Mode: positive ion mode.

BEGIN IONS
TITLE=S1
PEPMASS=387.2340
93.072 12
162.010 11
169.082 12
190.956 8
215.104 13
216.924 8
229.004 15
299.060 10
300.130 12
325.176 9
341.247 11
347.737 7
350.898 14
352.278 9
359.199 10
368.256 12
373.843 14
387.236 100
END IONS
Composition C18H36NaO7+; not identified further. Another ion of the same compound would help confirm this. It comes off at 5.1 min.

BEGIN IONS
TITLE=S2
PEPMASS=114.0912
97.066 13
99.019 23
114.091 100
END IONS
Composition C6H12NO+; not identified further. A better scan would help confirm this. It comes off at 5.1 min.

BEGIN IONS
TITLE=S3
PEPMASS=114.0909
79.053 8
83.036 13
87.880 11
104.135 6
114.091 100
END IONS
Composition C6H12NO+; not identified further. It comes off at 5.3 min.

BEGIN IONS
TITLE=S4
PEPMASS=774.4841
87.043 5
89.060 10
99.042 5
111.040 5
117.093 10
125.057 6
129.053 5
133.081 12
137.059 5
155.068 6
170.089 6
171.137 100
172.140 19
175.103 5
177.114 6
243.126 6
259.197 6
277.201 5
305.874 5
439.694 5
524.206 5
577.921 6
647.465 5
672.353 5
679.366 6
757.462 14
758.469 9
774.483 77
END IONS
Low-mass fragments fit 89.060 C4H9O2+, 87.043 C4H7O2+. It comes off at 5.2 min.

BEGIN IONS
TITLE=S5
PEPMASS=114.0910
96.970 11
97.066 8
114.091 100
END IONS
Composition C6H12NO+; not identified further. It comes off at 5.2 min.

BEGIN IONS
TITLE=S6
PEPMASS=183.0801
81.032 1
105.001 2
105.034 59 C7H5O+ benzoyl
106.037 5
106.847 1
110.004 1
113.967 2
141.959 5
146.955 2
153.933 1
156.134 1
159.966 3
165.063 1
178.078 1
183.080 100 C13H11O+ (precursor)
END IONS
Likely Benzophenone, O=C(c1ccccc1)c1ccccc1 (C13H10O, [M+H]+). Class: Benzene and substituted derivatives. A better scan would help confirm this. It comes off at 5.2 min.
Chance of each structure for C13H10O [M+H]+: Benzophenone, O=C(c1ccccc1)c1ccccc1: 87%; other: 13%

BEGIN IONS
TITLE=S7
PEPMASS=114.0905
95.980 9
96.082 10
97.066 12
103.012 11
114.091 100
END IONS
Composition C6H12NO+; not identified further. A better scan would help confirm this. It comes off at 5.3 min.

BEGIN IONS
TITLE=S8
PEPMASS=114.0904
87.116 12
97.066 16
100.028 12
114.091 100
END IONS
Composition C6H12NO+; not identified further. A better scan would help confirm this. It comes off at 5.1 min.

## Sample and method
Sample origin: Homo sapiens
Mass spectrometer: maXis
Run details: time: week 0; material: skin swab, Arm; treatment: personal products before study; method: C18 positive ESI, maXis Q-TOF; clinical group: healthy
Title: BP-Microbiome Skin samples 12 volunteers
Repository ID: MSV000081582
